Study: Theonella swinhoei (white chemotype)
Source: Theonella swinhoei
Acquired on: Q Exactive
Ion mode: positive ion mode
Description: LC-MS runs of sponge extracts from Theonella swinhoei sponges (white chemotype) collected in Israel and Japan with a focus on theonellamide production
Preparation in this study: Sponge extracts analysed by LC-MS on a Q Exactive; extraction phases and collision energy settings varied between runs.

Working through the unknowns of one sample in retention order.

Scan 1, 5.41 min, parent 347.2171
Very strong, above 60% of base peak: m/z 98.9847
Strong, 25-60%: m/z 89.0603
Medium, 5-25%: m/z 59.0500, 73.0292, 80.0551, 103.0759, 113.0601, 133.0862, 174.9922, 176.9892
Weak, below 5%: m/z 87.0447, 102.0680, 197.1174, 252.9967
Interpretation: By mass alone: 113.0601 C6H9O2+, 103.0759 C5H11O2+, 89.0603 C4H9O2+, 73.0292 C3H5O2+, 59.0500 C3H7O+. Often a marker: 89.0603 (polyethylene glycol unit); isomers are possible.

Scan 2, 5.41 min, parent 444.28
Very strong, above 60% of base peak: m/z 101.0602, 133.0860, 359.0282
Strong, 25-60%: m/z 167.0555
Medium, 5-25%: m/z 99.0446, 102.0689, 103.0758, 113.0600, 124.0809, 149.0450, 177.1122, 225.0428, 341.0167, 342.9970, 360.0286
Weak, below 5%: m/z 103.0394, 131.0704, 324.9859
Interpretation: By mass alone: 113.0600 C6H9O2+, 103.0758 C5H11O2+, 101.0602 C5H9O2+, 99.0446 C5H7O2+.

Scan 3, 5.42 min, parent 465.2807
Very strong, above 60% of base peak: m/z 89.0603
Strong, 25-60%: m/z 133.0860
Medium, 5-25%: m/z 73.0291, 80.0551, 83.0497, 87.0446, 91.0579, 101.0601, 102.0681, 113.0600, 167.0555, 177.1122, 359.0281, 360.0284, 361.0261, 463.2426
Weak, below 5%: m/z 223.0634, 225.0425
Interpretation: By mass alone: 113.0600 C6H9O2+, 101.0601 C5H9O2+, 89.0603 C4H9O2+, 87.0446 C4H7O2+, 83.0497 C5H7O+, 73.0291 C3H5O2+. Often a marker: 89.0603 (polyethylene glycol unit); isomers are possible.

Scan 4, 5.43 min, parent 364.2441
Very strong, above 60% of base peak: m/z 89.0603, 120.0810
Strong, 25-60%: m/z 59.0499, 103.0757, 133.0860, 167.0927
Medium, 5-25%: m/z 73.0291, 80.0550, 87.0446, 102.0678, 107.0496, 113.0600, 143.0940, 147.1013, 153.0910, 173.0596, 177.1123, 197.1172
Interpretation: By mass alone: 120.0810 C8H10N+, 113.0600 C6H9O2+, 107.0496 C7H7O+, 103.0757 C5H11O2+, 89.0603 C4H9O2+, 87.0446 C4H7O2+, 73.0291 C3H5O2+, 59.0499 C3H7O+. Often a marker: 120.0810 (phenylalanine immonium), 89.0603 (polyethylene glycol unit); isomers are possible.

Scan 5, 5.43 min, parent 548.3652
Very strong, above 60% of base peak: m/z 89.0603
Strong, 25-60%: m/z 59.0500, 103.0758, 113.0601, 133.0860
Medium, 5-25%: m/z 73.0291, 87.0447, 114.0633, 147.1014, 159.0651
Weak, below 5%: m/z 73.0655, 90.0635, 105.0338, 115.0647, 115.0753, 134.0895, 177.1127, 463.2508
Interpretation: By mass alone: 113.0601 C6H9O2+, 103.0758 C5H11O2+, 89.0603 C4H9O2+, 87.0447 C4H7O2+, 73.0291 C3H5O2+, 59.0500 C3H7O+. Often a marker: 89.0603 (polyethylene glycol unit); isomers are possible.

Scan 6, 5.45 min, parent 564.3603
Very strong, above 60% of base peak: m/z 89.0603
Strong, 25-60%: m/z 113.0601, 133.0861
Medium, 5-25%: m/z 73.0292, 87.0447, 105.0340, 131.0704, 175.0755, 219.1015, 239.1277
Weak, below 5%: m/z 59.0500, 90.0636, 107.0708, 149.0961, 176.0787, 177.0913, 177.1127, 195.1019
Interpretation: By mass alone: 113.0601 C6H9O2+, 89.0603 C4H9O2+, 87.0447 C4H7O2+, 73.0292 C3H5O2+. Often a marker: 89.0603 (polyethylene glycol unit); isomers are possible. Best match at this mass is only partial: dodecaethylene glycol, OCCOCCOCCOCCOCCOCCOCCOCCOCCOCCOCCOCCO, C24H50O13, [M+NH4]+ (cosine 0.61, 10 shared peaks).

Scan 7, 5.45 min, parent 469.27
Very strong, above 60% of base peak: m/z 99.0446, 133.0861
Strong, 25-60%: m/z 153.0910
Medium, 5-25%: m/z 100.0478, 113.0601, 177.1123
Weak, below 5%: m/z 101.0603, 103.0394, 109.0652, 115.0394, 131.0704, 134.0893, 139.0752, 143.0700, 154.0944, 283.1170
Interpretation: By mass alone: 113.0601 C6H9O2+, 99.0446 C5H7O2+.

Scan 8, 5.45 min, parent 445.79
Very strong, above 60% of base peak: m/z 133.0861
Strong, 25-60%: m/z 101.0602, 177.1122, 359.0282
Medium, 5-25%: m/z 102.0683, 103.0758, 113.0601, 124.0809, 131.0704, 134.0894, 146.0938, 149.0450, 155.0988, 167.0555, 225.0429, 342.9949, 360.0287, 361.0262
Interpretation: By mass alone: 113.0601 C6H9O2+, 103.0758 C5H11O2+, 101.0602 C5H9O2+.
